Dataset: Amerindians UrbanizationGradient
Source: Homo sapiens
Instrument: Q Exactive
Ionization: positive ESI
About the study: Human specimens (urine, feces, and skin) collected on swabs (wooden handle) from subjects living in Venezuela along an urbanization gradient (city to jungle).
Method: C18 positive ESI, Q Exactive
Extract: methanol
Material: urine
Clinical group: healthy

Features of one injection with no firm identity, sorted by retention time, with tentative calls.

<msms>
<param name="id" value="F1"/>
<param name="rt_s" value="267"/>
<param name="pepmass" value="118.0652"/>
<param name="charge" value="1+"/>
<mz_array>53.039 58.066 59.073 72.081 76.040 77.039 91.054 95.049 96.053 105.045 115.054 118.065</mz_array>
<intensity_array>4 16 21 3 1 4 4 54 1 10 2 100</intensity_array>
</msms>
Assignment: Composition C8H8N+; not identified further.

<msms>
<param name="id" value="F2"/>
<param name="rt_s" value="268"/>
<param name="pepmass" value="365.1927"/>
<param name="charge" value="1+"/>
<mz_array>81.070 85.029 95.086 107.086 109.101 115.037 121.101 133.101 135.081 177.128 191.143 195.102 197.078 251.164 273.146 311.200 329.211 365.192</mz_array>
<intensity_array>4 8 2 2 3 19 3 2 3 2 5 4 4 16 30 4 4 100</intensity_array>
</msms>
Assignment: Ion formula probably C18H30NaO6+. (p = 0.70).
Annotated peaks: 365.192: C18H30NaO6+ (precursor) | 273.146: C15H22NaO3+ | 197.078: C8H14NaO4+ | 195.102: C11H15O3+ | 191.143: C13H19O+ | 177.128: C12H17O+ | 135.081: C9H11O+ | 133.101: C10H13+ | 121.101: C9H13+ | 115.037: C3H8NaO3+ | 109.101: C8H13+ | 107.086: C8H11+ | 95.086: C7H11+ | 85.029: C4H5O2+ | 81.070: C6H9+

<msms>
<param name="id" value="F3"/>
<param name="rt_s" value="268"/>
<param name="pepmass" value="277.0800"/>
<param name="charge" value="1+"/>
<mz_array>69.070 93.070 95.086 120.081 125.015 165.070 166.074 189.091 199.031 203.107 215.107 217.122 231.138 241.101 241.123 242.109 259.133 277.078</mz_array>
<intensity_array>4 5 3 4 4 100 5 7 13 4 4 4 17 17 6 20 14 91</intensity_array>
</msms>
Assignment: [M+H-H2O]+ of C19H15ClO; best candidate, uncertain: (2-Chlorophenyl)diphenylmethanol, OC(c1ccccc1)(c1ccccc1)c1ccccc1Cl. Class: Triphenyl compounds. (p = 0.65).
Annotated peaks: 277.078: C19H14Cl+ (precursor) | 242.109: C19H14+• | 241.101: C19H13+ | 199.031: C13H8Cl+ | 165.070: C13H9+ | 93.070: C7H9+
Ranked candidates: (2-Chlorophenyl)diphenylmethanol, OC(c1ccccc1)(c1ccccc1)c1ccccc1Cl as [M+H-H2O]+ 0.65 | (4-chlorophenyl)-diphenylmethanol, OC(c1ccccc1)(c1ccccc1)c1ccc(Cl)cc1 as [M+H-H2O]+ 0.07 | 9-(2-chlorophenyl)-9H-fluorene, Clc1ccccc1C1c2ccccc2-c2ccccc21 as [M+H]+ 0.07 | something else 0.21

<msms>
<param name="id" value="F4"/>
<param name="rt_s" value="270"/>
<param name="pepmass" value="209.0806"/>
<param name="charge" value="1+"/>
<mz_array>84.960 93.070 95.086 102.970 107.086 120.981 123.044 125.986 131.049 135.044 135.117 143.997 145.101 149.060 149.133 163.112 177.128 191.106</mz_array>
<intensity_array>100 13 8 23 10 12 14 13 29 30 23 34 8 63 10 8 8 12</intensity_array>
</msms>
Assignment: Ion formula probably C11H13O4+. This spectrum alone may not be enough to confirm it. Much of the strong signal is not assigned to this ion.

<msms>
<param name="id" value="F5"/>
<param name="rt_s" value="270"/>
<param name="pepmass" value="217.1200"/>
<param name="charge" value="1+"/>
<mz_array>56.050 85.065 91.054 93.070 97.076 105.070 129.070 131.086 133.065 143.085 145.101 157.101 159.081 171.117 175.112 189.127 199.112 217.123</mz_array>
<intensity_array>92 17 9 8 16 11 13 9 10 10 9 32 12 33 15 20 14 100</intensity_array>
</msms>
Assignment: C14H17O2+; most likely C14H16O2 as [M+H]+. No structure assigned. (p = 0.70).
Annotated peaks: 217.123: C14H17O2+ (precursor) | 199.112: C14H15O+ | 189.127: C13H17O+ | 175.112: C12H15O+ | 171.117: C13H15+ | 159.081: C11H11O+ | 157.101: C12H13+ | 145.101: C11H13+ | 143.085: C11H11+ | 133.065: C9H9O+ | 131.086: C10H11+ | 129.070: C10H9+ | 105.070: C8H9+ | 93.070: C7H9+ | 91.054: C7H7+ | 85.065: C5H9O+

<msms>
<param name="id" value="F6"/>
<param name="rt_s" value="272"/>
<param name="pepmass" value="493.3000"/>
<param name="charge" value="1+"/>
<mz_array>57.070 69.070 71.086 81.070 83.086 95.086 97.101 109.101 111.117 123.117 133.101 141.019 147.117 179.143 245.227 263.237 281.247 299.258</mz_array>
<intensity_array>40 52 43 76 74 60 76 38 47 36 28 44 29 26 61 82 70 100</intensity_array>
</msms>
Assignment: C24H45O10+; most likely C24H44O10 as [M+H]+. No structure assigned. (p = 0.81).
Annotated peaks: 299.258: C18H35O3+ | 281.247: C18H33O2+ | 263.237: C18H31O+ | 245.227: C18H29+ | 179.143: C12H19O+ | 147.117: C11H15+ | 141.019: C6H5O4+ | 133.101: C10H13+ | 123.117: C9H15+ | 111.117: C8H15+ | 109.101: C8H13+ | 97.101: C7H13+ | 95.086: C7H11+ | 83.086: C6H11+ | 81.070: C6H9+ | 71.086: C5H11+ | 69.070: C5H9+ | 57.070: C4H9+

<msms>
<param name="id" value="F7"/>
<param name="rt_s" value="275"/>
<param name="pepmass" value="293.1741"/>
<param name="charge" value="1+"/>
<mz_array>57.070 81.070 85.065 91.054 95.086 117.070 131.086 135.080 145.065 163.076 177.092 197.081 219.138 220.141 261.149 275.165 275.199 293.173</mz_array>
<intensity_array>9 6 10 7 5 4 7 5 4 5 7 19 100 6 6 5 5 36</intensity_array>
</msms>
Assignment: C17H25O4+; most likely C17H24O4 as [M+H]+. No structure assigned. (p = 0.75).
Annotated peaks: 293.173: C17H25O4+ (precursor) | 275.165: C17H23O3+ | 261.149: C16H21O3+ | 219.138: C14H19O2+ | 197.081: C10H13O4+ | 177.092: C11H13O2+ | 163.076: C10H11O2+ | 145.065: C10H9O+ | 135.080: C9H11O+ | 131.086: C10H11+ | 117.070: C9H9+ | 95.086: C7H11+ | 91.054: C7H7+ | 85.065: C5H9O+ | 81.070: C6H9+ | 57.070: C4H9+

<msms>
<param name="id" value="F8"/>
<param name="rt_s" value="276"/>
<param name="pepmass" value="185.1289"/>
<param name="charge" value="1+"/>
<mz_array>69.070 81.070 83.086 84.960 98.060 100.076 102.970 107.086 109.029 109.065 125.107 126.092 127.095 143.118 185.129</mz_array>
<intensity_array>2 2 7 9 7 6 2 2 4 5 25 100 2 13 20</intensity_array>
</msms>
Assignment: C9H17N2O2+; most likely C9H16N2O2 as [M+H]+. No structure assigned. (p = 0.87).
Annotated peaks: 185.129: C9H17N2O2+ (precursor) | 143.118: C7H15N2O+ | 126.092: C7H12NO+ | 125.107: C7H13N2+ | 109.065: C7H9O+ | 100.076: C5H10NO+ | 98.060: C5H8NO+ | 83.086: C6H11+
Ranked candidates for C9H16N2O2 [M+H]+: N-[3-(2-oxopyrrolidin-1-yl)propyl]acetamide, CC(=O)NCCCN1CCCC1=O 0.42 | something else 0.58

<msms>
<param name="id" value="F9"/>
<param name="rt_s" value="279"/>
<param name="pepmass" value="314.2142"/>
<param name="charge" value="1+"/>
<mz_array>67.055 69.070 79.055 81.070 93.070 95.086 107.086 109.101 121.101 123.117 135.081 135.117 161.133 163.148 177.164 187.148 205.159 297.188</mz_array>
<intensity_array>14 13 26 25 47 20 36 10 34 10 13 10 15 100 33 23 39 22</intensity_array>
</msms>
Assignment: Ion formula probably C17H32NO2S+. (p = 0.78).
Annotated peaks: 297.188: C17H29O2S+ | 205.159: C14H21O+ | 187.148: C14H19+ | 177.164: C13H21+ | 163.148: C12H19+ | 161.133: C12H17+ | 135.117: C10H15+ | 135.081: C9H11O+ | 123.117: C9H15+ | 121.101: C9H13+ | 109.101: C8H13+ | 107.086: C8H11+ | 95.086: C7H11+ | 93.070: C7H9+ | 81.070: C6H9+ | 79.055: C6H7+ | 69.070: C5H9+ | 67.055: C5H7+

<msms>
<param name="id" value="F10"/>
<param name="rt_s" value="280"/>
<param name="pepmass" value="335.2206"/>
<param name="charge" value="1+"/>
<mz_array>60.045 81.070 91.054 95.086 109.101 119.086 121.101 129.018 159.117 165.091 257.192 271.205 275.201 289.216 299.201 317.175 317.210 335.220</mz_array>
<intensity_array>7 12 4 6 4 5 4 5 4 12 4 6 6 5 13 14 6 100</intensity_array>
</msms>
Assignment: Ion formula probably C20H31O4+. (p = 0.51).
Annotated peaks: 335.220: C20H31O4+ (precursor) | 317.210: C20H29O3+ | 299.201: C20H27O2+ | 289.216: C19H29O2+ | 275.201: C18H27O2+ | 271.205: C19H27O+ | 257.192: C18H25O+ | 165.091: C10H13O2+ | 159.117: C12H15+ | 129.018: C5H5O4+ | 121.101: C9H13+ | 119.086: C9H11+ | 109.101: C8H13+ | 95.086: C7H11+ | 91.054: C7H7+ | 81.070: C6H9+

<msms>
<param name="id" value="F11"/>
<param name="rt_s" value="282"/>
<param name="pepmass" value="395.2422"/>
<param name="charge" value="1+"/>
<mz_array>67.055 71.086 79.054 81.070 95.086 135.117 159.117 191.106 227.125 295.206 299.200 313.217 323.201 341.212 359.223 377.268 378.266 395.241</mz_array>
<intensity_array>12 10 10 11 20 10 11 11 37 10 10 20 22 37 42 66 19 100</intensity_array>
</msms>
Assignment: C20H36NaO6+; most likely C20H36O6 as [M+Na]+. No structure assigned. (p = 0.75).
Annotated peaks: 395.241: C20H36NaO6+ (precursor) | 227.125: C10H20NaO4+ | 191.106: C12H15O2+ | 159.117: C12H15+ | 135.117: C10H15+ | 95.086: C7H11+ | 81.070: C6H9+ | 79.054: C6H7+ | 71.086: C5H11+ | 67.055: C5H7+

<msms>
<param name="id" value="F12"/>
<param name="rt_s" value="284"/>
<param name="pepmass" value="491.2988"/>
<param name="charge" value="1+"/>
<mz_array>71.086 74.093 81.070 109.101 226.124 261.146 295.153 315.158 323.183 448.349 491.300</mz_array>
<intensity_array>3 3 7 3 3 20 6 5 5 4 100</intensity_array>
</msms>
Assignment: Ion formula probably C26H44NaO7+. This ion alone may not settle the call. (p = 0.57).
Annotated peaks: 491.300: C26H44NaO7+ (precursor) | 323.183: C16H28NaO5+ | 315.158: C17H24NaO4+ | 261.146: C14H22NaO3+ | 109.101: C8H13+ | 81.070: C6H9+ | 71.086: C5H11+

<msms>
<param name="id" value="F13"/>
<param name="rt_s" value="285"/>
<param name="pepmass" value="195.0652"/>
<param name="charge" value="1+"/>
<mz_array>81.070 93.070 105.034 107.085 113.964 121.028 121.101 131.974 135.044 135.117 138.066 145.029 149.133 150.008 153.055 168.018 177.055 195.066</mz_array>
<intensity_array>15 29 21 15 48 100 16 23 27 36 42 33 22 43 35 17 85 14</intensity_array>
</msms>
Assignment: Mass differences fit H2O to 177.055, C2H2O to 153.055, C2H7N to 150.008, C2H4O2 to 135.044. Fragments with one fitting formula: 107.085 C8H11+, 93.070 C7H9+, 81.070 C6H9+. No formula scored well. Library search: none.

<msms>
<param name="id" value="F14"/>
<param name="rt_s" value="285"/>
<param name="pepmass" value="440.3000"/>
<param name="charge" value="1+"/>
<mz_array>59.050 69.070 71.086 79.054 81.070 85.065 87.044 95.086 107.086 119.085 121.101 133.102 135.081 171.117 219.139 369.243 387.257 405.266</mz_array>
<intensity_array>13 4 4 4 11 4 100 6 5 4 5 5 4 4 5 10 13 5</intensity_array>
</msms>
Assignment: Ion formula probably C24H42NO6+. (p = 0.70).
Annotated peaks: 405.266: C24H37O5+ | 369.243: C24H33O3+ | 219.139: C14H19O2+ | 135.081: C9H11O+ | 133.102: C10H13+ | 121.101: C9H13+ | 107.086: C8H11+ | 95.086: C7H11+ | 87.044: C4H7O2+ | 85.065: C5H9O+ | 81.070: C6H9+ | 79.054: C6H7+ | 69.070: C5H9+ | 59.050: C3H7O+

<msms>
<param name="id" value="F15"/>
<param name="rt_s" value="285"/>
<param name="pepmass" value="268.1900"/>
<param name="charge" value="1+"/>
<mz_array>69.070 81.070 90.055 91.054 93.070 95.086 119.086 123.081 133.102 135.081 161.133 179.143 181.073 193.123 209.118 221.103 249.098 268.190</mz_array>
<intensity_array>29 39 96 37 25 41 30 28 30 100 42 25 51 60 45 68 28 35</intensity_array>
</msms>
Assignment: C15H26NO3+; most likely C15H25NO3 as [M+H]+. No structure assigned. (p = 0.72).
Annotated peaks: 268.190: C15H26NO3+ (precursor) | 209.118: C12H17O3+ | 193.123: C12H17O2+ | 179.143: C12H19O+ | 161.133: C12H17+ | 135.081: C9H11O+ | 133.102: C10H13+ | 123.081: C8H11O+ | 119.086: C9H11+ | 95.086: C7H11+ | 93.070: C7H9+ | 91.054: C7H7+ | 90.055: C3H8NO2+ | 81.070: C6H9+ | 69.070: C5H9+
